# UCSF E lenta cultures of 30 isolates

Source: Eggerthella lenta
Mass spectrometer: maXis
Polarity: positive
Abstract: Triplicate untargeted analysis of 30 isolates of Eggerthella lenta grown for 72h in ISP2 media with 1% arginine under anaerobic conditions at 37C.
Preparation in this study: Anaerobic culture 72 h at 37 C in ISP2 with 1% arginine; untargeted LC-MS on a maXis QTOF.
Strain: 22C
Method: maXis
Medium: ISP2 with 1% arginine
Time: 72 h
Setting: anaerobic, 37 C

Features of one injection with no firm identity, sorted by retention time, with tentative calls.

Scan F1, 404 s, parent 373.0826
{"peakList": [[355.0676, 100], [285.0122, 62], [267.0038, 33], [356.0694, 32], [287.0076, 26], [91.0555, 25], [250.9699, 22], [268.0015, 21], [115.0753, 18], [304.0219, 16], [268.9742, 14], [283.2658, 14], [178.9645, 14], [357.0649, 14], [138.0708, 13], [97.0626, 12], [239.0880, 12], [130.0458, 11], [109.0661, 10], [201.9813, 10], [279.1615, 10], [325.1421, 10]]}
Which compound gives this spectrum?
Likely siloxane background ion. A better scan would help confirm this. (p = 0.93)

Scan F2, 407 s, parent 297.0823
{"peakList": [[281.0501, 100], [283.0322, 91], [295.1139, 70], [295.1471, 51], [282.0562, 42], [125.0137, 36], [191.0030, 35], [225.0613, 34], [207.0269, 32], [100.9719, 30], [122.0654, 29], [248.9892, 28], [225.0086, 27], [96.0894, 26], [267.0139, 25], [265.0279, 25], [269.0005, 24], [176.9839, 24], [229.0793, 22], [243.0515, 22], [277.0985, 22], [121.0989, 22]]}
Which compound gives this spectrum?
Tentative composition C12H13F3N2NaO2+. A better scan would help confirm this.

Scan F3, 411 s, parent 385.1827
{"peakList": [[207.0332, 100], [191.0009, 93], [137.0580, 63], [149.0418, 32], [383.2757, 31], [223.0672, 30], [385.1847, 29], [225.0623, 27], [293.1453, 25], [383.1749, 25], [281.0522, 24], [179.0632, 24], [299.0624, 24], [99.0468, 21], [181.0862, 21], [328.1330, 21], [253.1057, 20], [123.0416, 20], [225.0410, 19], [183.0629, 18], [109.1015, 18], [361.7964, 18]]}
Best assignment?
Small ions: 109.1015 C8H13+.

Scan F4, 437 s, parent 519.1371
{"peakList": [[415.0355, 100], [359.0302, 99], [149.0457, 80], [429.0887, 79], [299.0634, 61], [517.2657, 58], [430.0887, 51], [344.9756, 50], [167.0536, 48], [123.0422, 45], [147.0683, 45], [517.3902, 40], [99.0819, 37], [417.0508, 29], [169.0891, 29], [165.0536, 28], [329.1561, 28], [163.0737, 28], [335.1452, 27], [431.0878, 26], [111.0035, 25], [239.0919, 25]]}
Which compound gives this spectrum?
Likely siloxane background ion. A better scan would help confirm this. (p = 0.92)

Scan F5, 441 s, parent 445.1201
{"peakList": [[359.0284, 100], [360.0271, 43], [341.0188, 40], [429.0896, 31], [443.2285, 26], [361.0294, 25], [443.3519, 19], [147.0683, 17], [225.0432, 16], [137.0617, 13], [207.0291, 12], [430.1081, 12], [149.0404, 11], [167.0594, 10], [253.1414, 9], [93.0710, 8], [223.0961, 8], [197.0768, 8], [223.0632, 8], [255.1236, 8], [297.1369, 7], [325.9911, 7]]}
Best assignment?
Tentative composition C20H26KN2O5S+. A better scan would help confirm this. Some main peaks are unassigned, so the spectrum may be mixed.

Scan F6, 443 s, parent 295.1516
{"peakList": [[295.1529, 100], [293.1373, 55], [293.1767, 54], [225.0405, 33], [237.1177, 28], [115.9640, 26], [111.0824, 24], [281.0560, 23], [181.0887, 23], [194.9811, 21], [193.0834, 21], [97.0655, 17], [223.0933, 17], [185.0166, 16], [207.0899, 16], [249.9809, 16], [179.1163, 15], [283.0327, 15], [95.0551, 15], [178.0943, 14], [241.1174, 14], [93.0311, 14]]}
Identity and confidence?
Small ions: 97.0655 C6H9O+.

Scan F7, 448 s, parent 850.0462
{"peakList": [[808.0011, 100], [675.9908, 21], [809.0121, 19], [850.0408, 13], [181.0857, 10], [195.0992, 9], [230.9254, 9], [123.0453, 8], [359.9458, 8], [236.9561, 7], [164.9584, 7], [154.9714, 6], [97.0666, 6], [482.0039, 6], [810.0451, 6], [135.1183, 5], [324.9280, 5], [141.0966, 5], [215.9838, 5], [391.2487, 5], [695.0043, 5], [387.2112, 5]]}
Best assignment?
Precursor loses C3H6 to 808.0011. Small ions: 123.0453 C7H7O2+.

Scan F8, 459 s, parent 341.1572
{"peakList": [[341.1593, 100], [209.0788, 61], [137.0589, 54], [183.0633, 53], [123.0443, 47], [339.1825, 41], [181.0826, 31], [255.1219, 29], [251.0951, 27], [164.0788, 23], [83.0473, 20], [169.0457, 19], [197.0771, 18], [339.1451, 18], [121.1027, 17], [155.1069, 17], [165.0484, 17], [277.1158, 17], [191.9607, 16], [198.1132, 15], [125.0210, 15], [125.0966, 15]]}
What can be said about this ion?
Tentative composition C15H26NaO7+. The call may need more than this one scan.

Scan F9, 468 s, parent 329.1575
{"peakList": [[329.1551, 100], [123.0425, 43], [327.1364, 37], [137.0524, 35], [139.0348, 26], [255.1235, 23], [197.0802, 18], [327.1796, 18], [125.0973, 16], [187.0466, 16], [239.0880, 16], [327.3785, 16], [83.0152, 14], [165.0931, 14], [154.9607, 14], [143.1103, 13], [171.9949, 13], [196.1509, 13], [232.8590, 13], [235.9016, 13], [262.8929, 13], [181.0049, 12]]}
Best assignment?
Small ions: 125.0973 C8H13O+.

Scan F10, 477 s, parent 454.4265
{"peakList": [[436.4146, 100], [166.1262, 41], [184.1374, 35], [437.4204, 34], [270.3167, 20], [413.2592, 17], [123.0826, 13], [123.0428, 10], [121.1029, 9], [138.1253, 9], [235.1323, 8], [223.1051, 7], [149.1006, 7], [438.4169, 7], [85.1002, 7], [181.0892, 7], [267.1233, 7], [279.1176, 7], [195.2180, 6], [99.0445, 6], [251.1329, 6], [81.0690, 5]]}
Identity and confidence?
The ion is C28H56NO3+.

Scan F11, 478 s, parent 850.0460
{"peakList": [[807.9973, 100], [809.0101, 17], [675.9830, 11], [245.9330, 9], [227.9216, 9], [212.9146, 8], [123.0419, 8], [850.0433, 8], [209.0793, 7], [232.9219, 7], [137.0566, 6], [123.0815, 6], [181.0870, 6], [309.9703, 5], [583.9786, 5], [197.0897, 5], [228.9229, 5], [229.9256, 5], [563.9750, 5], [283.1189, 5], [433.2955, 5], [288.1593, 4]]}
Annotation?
Precursor loses C3H6 to 807.9973. Small ions: 123.0815 C8H11O+.

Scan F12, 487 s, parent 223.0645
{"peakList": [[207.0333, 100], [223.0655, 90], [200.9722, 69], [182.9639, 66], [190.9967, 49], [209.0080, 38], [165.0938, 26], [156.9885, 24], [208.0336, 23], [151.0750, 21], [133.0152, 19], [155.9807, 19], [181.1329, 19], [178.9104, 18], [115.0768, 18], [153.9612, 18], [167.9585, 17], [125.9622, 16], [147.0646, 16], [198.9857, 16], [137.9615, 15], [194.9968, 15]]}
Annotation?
No annotation.

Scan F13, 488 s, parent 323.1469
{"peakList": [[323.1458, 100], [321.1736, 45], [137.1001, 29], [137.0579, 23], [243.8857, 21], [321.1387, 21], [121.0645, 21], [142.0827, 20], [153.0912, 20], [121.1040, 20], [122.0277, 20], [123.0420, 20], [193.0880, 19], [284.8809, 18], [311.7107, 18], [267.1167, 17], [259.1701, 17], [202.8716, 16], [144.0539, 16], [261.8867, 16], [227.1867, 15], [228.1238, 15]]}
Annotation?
Not annotated.

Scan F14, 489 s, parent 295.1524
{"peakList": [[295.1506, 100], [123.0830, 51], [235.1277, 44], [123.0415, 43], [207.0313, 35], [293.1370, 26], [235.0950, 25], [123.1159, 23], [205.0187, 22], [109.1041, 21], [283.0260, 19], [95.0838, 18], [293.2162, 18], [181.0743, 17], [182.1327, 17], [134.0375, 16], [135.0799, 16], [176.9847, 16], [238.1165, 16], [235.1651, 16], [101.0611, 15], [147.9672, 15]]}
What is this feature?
Tentative composition C14H24NaO5+. The call may need more than this one scan.

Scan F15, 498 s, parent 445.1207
{"peakList": [[359.0313, 100], [341.0183, 39, "C17H7F2N2O2S+"], [147.0672, 35, "C9H9NO+•"], [149.0458, 26], [324.9856, 21], [360.0299, 21, "C18H9F3NO2S+"], [443.2325, 18], [223.0648, 16], [207.0335, 15, "C8H8F3NS+•"], [429.0905, 14, "C22H16F3N2O2S+"], [361.0225, 14], [209.0129, 11, "C7H6F3NOS+•"], [342.0188, 10], [91.0564, 10, "C4H8FO+"], [191.0014, 10, "C7H4F3NS+•"], [430.0931, 9], [225.0452, 8], [209.0728, 8, "C10H10FN2O2+"], [226.0451, 7], [343.0153, 7, "C17H6F3N2OS+"], [362.0291, 7], [329.1532, 6, "C21H20F3+"]]}
Annotation?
Tentative composition C23H20F3N2O2S+. Another ion of the same compound would help confirm this. (p = 0.66)

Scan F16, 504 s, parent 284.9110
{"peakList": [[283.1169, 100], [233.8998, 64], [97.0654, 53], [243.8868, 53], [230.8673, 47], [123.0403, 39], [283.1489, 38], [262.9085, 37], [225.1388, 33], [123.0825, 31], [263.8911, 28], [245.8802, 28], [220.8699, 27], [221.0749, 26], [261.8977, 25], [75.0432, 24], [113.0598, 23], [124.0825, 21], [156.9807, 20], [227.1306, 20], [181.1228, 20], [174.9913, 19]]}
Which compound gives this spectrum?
Not annotated.

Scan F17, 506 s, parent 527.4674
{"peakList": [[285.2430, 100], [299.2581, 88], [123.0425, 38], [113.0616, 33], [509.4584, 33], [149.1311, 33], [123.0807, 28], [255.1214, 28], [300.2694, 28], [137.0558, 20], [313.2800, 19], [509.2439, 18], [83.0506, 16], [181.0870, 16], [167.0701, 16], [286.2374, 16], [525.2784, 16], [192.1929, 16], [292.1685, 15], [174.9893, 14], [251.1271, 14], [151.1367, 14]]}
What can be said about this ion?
Tentative composition C32H63O5+.

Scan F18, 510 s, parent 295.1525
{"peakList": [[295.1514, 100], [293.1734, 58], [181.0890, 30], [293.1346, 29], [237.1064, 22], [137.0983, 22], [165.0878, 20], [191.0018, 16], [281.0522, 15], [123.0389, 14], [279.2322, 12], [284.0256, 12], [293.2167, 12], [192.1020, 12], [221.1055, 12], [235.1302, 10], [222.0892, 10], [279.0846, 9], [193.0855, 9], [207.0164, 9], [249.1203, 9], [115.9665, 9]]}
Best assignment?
Precursor loses C2H4O2 to 235.1302.

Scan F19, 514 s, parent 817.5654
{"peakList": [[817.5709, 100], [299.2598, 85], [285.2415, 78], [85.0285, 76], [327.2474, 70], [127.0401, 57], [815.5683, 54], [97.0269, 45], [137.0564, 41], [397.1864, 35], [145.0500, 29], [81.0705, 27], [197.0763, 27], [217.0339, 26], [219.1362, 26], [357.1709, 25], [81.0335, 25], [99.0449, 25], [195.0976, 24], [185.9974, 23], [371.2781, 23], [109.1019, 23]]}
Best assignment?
Small ions: 127.0401 C6H7O3+, 109.1019 C8H13+, 99.0449 C5H7O2+, 85.0285 C4H5O2+, 81.0705 C6H9+.

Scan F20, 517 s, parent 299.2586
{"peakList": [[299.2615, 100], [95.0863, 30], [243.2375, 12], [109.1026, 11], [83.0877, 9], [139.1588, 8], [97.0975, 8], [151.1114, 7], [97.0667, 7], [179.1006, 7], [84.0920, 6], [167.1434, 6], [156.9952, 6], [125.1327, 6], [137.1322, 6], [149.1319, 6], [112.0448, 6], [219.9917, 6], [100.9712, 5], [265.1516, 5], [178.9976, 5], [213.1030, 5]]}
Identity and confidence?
Small ions: 137.1322 C10H17+, 125.1327 C9H17+, 95.0863 C7H11+.

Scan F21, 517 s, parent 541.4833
{"peakList": [[299.2595, 100, "C18H35O3+"], [523.4729, 35, "C33H63O4+"], [300.2636, 21], [524.4767, 10], [539.2643, 6], [195.0995, 6], [85.1014, 5, "C6H13+"], [97.1005, 5, "C7H13+"], [95.0852, 4, "C7H11+"], [137.0556, 4], [209.0746, 4], [109.1025, 4], [225.2247, 4], [281.1470, 4], [81.0643, 4], [83.0825, 4], [297.1344, 4], [311.1632, 4], [123.1172, 4], [353.1927, 3], [538.5408, 3], [123.0412, 3]]}
What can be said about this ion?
The ion is C33H65O5+. A better scan would help confirm this. (p = 0.97)

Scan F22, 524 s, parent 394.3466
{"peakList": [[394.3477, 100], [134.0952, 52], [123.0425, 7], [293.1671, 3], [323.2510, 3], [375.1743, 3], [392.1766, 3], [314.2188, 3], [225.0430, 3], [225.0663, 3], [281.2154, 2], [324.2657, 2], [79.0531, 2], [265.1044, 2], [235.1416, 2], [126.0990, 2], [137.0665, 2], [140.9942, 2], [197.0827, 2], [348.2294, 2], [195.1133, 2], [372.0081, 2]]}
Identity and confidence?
The ion is C28H44N+. A better scan would help confirm this.
